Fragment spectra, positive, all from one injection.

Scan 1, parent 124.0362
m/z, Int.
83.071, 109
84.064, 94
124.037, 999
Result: Ion formula probably C4H7NNaO2+. A better scan would help confirm this. RT 8.1 min.

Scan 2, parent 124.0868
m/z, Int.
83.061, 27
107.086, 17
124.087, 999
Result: Ion formula C6H10N3+; adduct and structure open. A better scan would help confirm this. Confidence 0.94. RT 8.3 min.
Peak assignments: m/z 124.087 C6H10N3+ (precursor); m/z 83.061 C4H7N2+ (C2H3N lost)

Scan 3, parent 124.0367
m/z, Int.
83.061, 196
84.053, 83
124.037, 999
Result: Ion formula probably C4H7NNaO2+. A better scan would help confirm this. RT 8.0 min.

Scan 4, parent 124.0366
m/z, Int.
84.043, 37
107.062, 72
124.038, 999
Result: Ion formula probably C4H7NNaO2+. RT 8.1 min.

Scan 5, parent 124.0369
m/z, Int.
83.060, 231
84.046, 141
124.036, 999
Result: Ion formula probably C4H7NNaO2+. A better scan would help confirm this. RT 8.0 min.

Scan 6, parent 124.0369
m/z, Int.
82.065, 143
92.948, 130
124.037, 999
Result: Ion formula probably C4H7NNaO2+. A better scan would help confirm this. RT 7.9 min.

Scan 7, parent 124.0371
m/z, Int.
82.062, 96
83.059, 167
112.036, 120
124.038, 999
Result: Ion formula probably C4H7NNaO2+. A better scan would help confirm this. RT 8.0 min.

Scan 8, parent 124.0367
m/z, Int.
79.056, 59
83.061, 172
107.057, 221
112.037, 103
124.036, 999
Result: Ion formula probably C4H7NNaO2+. A better scan would help confirm this. RT 8.0 min.
